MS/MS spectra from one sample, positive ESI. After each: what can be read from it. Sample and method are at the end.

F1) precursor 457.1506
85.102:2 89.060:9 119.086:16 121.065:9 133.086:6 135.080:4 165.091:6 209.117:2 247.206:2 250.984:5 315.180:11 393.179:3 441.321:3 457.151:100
Likely formula C19H32O7P2 ([M+Na]+, ion C19H32NaO7P2+). This ion alone may not settle the call. RT 409 s.

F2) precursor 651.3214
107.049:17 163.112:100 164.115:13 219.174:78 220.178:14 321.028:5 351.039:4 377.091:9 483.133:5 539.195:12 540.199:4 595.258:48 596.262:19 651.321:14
Losses from the precursor: C4H8 to 595.258. Low-mass fragments fit 163.112 C11H15O+. RT 414 s.

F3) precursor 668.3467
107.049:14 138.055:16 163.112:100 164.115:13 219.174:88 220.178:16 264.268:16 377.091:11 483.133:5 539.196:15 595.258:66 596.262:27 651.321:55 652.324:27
Losses from the precursor: NH3 to 651.321. Low-mass fragments fit 163.112 C11H15O+. RT 416 s.

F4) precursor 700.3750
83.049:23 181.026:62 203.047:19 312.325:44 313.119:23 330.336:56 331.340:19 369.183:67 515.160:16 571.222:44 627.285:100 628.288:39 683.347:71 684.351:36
Losses from the precursor: NH3 to 683.347. Low-mass fragments fit 83.049 C5H7O+. Formula candidates: C42H49F3N3O3+ (score 0.84, explains 89%). RT 416 s.

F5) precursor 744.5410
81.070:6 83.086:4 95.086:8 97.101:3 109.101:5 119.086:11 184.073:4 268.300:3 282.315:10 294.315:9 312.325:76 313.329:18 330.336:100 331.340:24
Low-mass fragments fit 119.086 C9H11+, 95.086 C7H11+, 81.070 C6H9+. Formula candidates: C44H74NO8+ (score 0.52, explains 80%). The first would be C44H73NO8 as [M+H]+. RT 417 s.

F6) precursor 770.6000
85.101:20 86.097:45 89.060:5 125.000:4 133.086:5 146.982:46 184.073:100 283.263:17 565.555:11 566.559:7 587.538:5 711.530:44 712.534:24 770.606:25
Low-mass fragments fit 89.060 C4H9O2+, 86.097 C5H12N+, 85.101 C6H13+. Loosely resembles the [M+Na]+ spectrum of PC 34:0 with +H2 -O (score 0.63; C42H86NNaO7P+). RT 427 s.

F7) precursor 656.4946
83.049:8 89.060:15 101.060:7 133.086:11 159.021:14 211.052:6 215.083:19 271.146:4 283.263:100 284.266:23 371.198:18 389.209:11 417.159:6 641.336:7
Low-mass fragments fit 133.086 C6H13O3+, 101.060 C5H9O2+, 89.060 C4H9O2+, 83.049 C5H7O+. RT 432 s.

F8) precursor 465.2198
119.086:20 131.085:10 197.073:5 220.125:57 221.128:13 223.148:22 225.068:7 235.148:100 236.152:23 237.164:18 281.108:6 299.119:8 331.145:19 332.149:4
Low-mass fragments fit 131.085 C10H11+, 119.086 C9H11+. RT 432 s.

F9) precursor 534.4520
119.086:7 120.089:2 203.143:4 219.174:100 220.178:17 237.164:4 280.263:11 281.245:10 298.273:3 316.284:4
Best ion formula, uncertain: C33H60NO4+. RT 433 s.

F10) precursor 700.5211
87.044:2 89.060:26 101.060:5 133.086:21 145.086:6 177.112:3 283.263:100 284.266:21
Low-mass fragments fit 145.086 C7H13O3+, 133.086 C6H13O3+, 89.060 C4H9O2+. Formula candidates: C35H74NO12+ (score 0.68, explains 78%). The first would be C35H70O12 as [M+NH4]+. RT 433 s.

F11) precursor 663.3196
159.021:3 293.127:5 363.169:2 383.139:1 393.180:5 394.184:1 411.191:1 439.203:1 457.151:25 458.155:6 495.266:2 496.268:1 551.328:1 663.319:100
Best ion formula, uncertain: C33H54NaO8P2+. RT 434 s.
Ranked candidates for C33H54O8P2 [M+Na]+: CC(C)(C)c1ccc(OP(O)OCC(CO)(CO)COP(O)Oc2ccc(C(C)(C)C)cc2C(C)(C)C)c(C(C)(C)C)c1 (0.44) | CC(C)(C)c1cccc(C(C)(C)C)c1OP(O)OCC(CO)(CO)COP(O)Oc1c(C(C)(C)C)cccc1C(C)(C)C (0.07) | not listed (0.49)

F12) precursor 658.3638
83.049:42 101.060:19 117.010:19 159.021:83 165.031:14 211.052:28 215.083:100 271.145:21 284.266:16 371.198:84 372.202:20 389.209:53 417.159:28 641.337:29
Losses from the precursor: NH3 to 641.337. Likely formula C33H54O8P2 ([M+NH4]+, ion C33H58NO8P2+). RT 434 s.
Ranked candidates for C33H54O8P2 [M+NH4]+: CC(C)(C)c1ccc(OP(O)OCC(CO)(CO)COP(O)Oc2ccc(C(C)(C)C)cc2C(C)(C)C)c(C(C)(C)C)c1 (0.48) | not listed (0.52)

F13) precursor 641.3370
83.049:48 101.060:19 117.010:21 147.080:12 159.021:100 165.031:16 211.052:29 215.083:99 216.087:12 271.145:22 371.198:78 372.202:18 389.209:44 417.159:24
Likely formula C33H54O8P2 ([M+H]+, ion C33H55O8P2+). RT 435 s.
Ranked candidates for C33H54O8P2 [M+H]+: CC(C)(C)c1ccc(OP(O)OCC(CO)(CO)COP(O)Oc2ccc(C(C)(C)C)cc2C(C)(C)C)c(C(C)(C)C)c1 (0.49) | CC(C)(C)c1cccc(C(C)(C)C)c1OP(O)OCC(CO)(CO)COP(O)Oc1c(C(C)(C)C)cccc1C(C)(C)C (0.16) | not listed (0.35)

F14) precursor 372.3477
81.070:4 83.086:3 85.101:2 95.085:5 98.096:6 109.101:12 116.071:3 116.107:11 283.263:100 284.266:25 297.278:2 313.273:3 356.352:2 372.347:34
Likely 2-hexadecanoyloxyethyl-(2-hydroxyethyl)-dimethylazanium, CCCCCCCCCCCCCCCC(=O)OCC[N+](C)(C)CCO or a close isomer (C22H46NO3, [M]+). RT 438 s.
Ranked candidates for C22H46NO3 [M]+: 2-hexadecanoyloxyethyl-(2-hydroxyethyl)-dimethylazanium, CCCCCCCCCCCCCCCC(=O)OCC[N+](C)(C)CCO (0.79) | not listed (0.21)

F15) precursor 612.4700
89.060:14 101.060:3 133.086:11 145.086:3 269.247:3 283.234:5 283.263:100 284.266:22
Likely formula C31H62O10 ([M+NH4]+, ion C31H66NO10+). A better scan would help confirm this. RT 439 s.
Ranked candidates for C31H62O10 [M+NH4]+: CCCCCCCCCCCCCCC(=O)OCCOCCOCCOCCOCCOCCOCCOCCO (in silico) (0.13) | not listed (0.87)

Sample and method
The study covers: Homo sapiens, Propionibacterium acnes
MS platform: Q Exactive
Study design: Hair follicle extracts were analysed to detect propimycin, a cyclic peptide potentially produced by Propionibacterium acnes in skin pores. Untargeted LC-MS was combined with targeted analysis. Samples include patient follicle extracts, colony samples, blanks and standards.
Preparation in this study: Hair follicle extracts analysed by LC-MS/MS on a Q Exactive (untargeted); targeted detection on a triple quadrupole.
Project: hair follicles propimycin detection
